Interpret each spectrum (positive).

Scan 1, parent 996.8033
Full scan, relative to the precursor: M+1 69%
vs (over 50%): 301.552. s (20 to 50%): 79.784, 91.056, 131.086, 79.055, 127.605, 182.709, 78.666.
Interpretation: The ion is C65H106NO6+. A better scan would help confirm this. Much of the strong signal is not assigned to this ion. RT 15.7 min. Collision energy 25.

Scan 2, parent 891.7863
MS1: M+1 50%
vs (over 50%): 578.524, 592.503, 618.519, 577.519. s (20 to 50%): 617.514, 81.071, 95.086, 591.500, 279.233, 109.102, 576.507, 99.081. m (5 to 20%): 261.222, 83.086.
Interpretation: The ion is C55H104NO7+. The selected precursor is its M+1 isotope peak. RT 15.7 min. Collision energy 25.

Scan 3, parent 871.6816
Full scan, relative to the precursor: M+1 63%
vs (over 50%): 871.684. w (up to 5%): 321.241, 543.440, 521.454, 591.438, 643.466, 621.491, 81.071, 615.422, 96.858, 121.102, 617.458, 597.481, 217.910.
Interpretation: The ion is C55H92NaO6+. A better scan would help confirm this. RT 15.7 min. Collision energy 25.

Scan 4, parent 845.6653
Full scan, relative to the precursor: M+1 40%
vs (over 50%): 845.666 [C53H90NaO6+ precursor]. m (5 to 20%): 589.427 [C37H58NaO4+]. w (up to 5%): 93.960, 597.488 [C37H66NaO4+], 95.086 [C7H11+], 549.478, 351.229, 495.448, 645.489 [C41H66NaO4+], 534.358, 81.071 [C6H9+], 546.457, 599.507, 249.287.
Interpretation: Ion formula probably C53H90NaO6+. A better scan would help confirm this. Estimated probability 0.71. RT 15.7 min. Collision energy 25.

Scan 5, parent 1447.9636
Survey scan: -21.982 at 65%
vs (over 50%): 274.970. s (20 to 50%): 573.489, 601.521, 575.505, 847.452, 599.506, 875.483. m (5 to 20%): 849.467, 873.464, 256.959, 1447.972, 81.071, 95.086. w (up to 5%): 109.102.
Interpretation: Ion formula probably C79H142NaO17P2+. Much of the strong signal is not assigned to this ion. RT 15.7 min. Collision energy 25.

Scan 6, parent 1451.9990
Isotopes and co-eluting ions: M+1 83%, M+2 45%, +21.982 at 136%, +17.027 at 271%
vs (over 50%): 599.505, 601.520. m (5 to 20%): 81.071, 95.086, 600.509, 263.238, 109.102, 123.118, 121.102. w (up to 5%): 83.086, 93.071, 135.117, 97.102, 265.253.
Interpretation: The ion is C81H145O17P2+. Much of the strong signal is not assigned to this ion. RT 15.7 min. Collision energy 25.

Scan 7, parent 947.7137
vs (over 50%): 947.714 [C61H96NaO6+ precursor]. m (5 to 20%): 619.472, 645.488, 691.473 [C45H64NaO4+]. w (up to 5%): 351.233 [C22H32NaO2+], 95.086 [C7H11+], 122.082, 623.505 [C39H68NaO4+], 81.071 [C6H9+], 313.275 [C19H37O3+], 91.055 [C7H7+], 93.071 [C7H9+], 88.113, 109.102 [C8H13+].
Interpretation: The ion is C61H96NaO6+. Likely class: Glycerolipids. A better scan would help confirm this. Estimated probability 0.93. The spectrum may be mixed. RT 15.7 min. Collision energy 25.

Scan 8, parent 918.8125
vs (over 50%): 597.490, 573.490, 81.071 [C6H9+], 95.086 [C7H11+], 599.506, 337.275. s (20 to 50%): 621.490, 623.506, 121.102 [C9H13+], 93.071 [C7H9+], 109.102 [C8H13+], 91.055 [C7H7+], 133.102 [C10H13+], 119.086 [C9H11+].
Interpretation: Ion formula probably C57H108NO7+. Estimated probability 0.83. The spectrum may be mixed. RT 15.7 min. Collision energy 25.

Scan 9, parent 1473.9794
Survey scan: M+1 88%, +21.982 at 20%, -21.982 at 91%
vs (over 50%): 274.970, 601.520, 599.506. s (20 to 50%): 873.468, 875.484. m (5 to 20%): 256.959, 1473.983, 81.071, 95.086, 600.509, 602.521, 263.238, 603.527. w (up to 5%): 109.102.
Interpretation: Likely the lipid CL 72:7 (C81H144O17P2, [M+Na]+). Much of the strong signal is not assigned to this ion. RT 15.8 min. Collision energy 25.

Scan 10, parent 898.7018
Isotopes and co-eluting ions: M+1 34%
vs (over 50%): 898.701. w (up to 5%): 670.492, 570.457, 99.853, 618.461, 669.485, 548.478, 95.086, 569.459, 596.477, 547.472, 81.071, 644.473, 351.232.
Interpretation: Ion formula probably C57H94NaO6+. The selected precursor is its M+1 isotope peak. RT 15.8 min. Collision energy 25.

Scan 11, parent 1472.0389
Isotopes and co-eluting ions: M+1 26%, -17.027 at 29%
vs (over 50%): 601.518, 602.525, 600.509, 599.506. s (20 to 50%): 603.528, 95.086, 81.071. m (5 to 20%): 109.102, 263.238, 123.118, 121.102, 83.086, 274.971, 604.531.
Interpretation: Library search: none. No confident formula. Small ions: 123.118 C9H15+, 121.102 C9H13+, 109.102 C8H13+, 95.086 C7H11+, 83.086 C6H11+, 81.071 C6H9+. RT 15.8 min. Collision energy 25.

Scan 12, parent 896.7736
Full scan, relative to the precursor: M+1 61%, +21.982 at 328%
vs (over 50%): 599.499, 598.493, 109.102 [C8H13+], 81.071 [C6H9+], 95.086 [C7H11+], 467.376 [C28H51O5+]. s (20 to 50%): 600.510, 601.513 [C38H67NO4+•], 549.489, 123.117 [C9H15+], 121.101 [C9H13+], 173.118 [C9H17O3+], 597.489, 97.102 [C7H13+].
Interpretation: The ion is C57H102NO6+. Likely class: Glycerolipids. Estimated probability 0.99. RT 15.8 min. Collision energy 25.

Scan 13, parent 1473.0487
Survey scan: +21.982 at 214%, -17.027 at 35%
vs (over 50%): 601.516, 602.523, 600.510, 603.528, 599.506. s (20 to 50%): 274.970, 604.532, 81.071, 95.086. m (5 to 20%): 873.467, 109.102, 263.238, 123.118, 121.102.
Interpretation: The ion is C81H150NO17P2+. The selected precursor is its M+2 isotope peak. RT 15.8 min. Collision energy 25.

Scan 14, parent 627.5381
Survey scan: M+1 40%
vs (over 50%): 627.537 [C41H71O4+ precursor]. s (20 to 50%): 81.071 [C6H9+], 95.086 [C7H11+]. m (5 to 20%): 109.102 [C8H13+], 121.102 [C9H13+], 123.117 [C9H15+], 93.071 [C7H9+], 107.086 [C8H11+], 135.118 [C10H15+], 83.086 [C6H11+], 291.269, 263.239 [C18H31O+], 137.133 [C10H17+]. w (up to 5%): 97.102 [C7H13+].
Interpretation: Ion formula probably C41H71O4+. Likely class: Glycerolipids. Estimated probability 0.87. RT 15.8 min. Collision energy 25.

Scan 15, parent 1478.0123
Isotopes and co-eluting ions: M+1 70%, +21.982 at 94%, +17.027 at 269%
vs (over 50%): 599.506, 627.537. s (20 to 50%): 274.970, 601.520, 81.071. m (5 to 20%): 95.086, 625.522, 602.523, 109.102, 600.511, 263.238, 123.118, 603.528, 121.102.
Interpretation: Ion formula probably C83H147O17P2+. A better scan would help confirm this. Much of the strong signal is not assigned to this ion. RT 15.8 min. Collision energy 25.

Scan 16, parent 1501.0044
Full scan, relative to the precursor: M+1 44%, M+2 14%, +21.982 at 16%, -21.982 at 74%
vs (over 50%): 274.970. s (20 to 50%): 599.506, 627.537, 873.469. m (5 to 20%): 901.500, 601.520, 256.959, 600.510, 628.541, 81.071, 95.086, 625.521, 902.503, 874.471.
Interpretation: Ion formula probably C83H146NaO17P2+. The selected precursor is its M+1 isotope peak. RT 15.8 min. Collision energy 25.

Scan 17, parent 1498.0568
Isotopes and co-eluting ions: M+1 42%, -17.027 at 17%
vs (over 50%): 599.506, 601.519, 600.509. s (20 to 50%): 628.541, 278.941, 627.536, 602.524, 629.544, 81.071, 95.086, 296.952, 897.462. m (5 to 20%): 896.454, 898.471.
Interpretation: Ion formula probably C83H152NO17P2+. The selected precursor is its M+1 isotope peak. RT 15.8 min. Collision energy 25.

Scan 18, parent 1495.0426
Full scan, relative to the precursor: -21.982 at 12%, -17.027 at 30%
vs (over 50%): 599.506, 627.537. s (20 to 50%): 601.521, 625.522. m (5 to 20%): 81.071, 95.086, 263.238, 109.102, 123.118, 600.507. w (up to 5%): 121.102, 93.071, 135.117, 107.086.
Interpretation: Ion formula probably C83H150NO17P2+. Much of the strong signal is not assigned to this ion. RT 15.8 min. Collision energy 25.

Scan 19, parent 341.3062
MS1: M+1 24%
vs (over 50%): 299.259, 341.309 [C21H41O3+ precursor]. s (20 to 50%): 263.237, 97.102 [C7H13+], 95.087 [C7H11+], 83.086 [C6H11+], 81.071 [C6H9+], 245.228 [C18H29+], 111.118 [C8H15+], 109.102 [C8H13+], 281.250 [C18H33O2+], 253.254. m (5 to 20%): 155.144 [C10H19O+], 123.118 [C9H15+].
Interpretation: Ion C21H41O3+, likely [M+H]+ of C21H40O3; structure open. Estimated probability 0.83. RT 15.9 min. Collision energy 25.

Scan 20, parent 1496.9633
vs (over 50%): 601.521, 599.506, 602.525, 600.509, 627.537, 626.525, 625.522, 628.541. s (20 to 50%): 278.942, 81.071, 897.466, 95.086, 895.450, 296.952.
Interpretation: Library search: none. No confident formula. Small ions: 95.086 C7H11+, 81.071 C6H9+. The spectrum may be mixed. RT 15.9 min. Collision energy 25.

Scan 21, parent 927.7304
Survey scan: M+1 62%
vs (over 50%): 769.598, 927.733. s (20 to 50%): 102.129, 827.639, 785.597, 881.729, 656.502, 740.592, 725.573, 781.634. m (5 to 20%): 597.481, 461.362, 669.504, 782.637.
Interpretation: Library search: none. No confident formula. Precursor loses CH2O2 to 881.729. Small ions: 102.129 C6H16N+. RT 15.9 min. Collision energy 25.

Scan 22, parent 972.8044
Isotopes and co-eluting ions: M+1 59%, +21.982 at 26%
vs (over 50%): 122.082, 81.071 [C6H9+], 95.086 [C7H11+], 93.071 [C7H9+], 650.522, 133.102 [C10H13+]. s (20 to 50%): 79.055 [C6H7+], 626.516, 91.055 [C7H7+], 651.535, 119.086 [C9H11+], 121.102 [C9H13+], 109.102 [C8H13+], 105.071 [C8H9+].
Interpretation: Ion formula probably C63H106NO6+. Estimated probability 0.86. RT 15.9 min. Collision energy 25.

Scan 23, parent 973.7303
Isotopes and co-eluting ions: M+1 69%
vs (over 50%): 973.729 [C63H98NaO6+ precursor]. m (5 to 20%): 645.488 [C41H66NaO4+], 717.488, 623.506. w (up to 5%): 351.231, 695.510 [C47H67O4+], 81.071 [C6H9+], 91.055 [C7H7+], 95.086 [C7H11+], 93.071 [C7H9+], 79.055 [C6H7+], 131.087 [C10H11+], 119.086, 105.071.
Interpretation: Ion formula probably C63H98NaO6+. RT 15.9 min. Collision energy 25.

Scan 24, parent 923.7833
vs (over 50%): 667.473, 645.489 [C38H65N2O6+], 595.472 [C34H63N2O6+]. s (20 to 50%): 81.071 [C6H9+], 573.490 [C32H65N2O6+], 95.087 [C7H11+], 109.102 [C8H13+], 351.231 [C19H31N2O4+], 597.487 [C34H65N2O6+]. m (5 to 20%): 578.525, 575.506, 643.473 [C38H63N2O6+], 623.509 [C41H67O4+], 230.916.
Interpretation: The ion is C58H103N2O6+. This ion alone may not settle the call. Estimated probability 0.96. The spectrum may be mixed. RT 15.9 min. Collision energy 25.

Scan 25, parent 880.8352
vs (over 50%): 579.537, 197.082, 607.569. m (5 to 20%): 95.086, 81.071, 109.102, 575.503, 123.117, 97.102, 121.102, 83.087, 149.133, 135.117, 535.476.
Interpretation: The ion is C55H110NO6+. The spectrum may be mixed. RT 15.9 min. Collision energy 25.

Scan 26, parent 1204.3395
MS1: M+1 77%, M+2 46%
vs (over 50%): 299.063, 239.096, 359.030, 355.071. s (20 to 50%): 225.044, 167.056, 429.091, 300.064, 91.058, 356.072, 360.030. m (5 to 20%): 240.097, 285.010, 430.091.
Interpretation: Reads as siloxane background ion. Estimated probability 0.95. RT 15.9 min. Collision energy 25.

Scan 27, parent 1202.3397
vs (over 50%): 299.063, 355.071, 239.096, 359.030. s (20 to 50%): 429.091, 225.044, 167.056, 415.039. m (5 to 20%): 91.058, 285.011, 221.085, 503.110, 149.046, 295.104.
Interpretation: Reads as siloxane background ion. Estimated probability 0.95. RT 15.9 min. Collision energy 25.

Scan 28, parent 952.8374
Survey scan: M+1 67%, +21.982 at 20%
vs (over 50%): 102.129. m (5 to 20%): 85.102 [C6H13+]. w (up to 5%): 88.113.
Interpretation: Ion formula probably C61H110NO6+. Estimated probability 0.69. RT 15.9 min. Collision energy 25.

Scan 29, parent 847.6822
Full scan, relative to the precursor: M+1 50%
vs (over 50%): 847.682 [C53H92NaO6+ precursor]. m (5 to 20%): 597.489 [C37H66NaO4+], 591.441 [C37H60NaO4+], 575.506 [C35H68NaO4+]. w (up to 5%): 567.442 [C35H60NaO4+], 569.459, 545.460, 81.071 [C6H9+], 273.183, 95.086 [C7H11+], 211.910, 593.457 [C37H62NaO4+], 83.087 [C6H11+], 109.102 [C8H13+].
Interpretation: Ion formula probably C53H92NaO6+. RT 16.0 min. Collision energy 25.

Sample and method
Organism: Mus musculus
MS platform: Thermo Q Exactive Plus Orbitrap
Study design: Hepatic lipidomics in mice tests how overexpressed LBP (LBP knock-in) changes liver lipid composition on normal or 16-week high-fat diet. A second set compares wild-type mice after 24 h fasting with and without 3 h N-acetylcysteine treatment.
Treatment: high-fat diet
Material: liver
Genotype: wild type
Method: positive mode, reversed phase C18
Time: 16 weeks
Project: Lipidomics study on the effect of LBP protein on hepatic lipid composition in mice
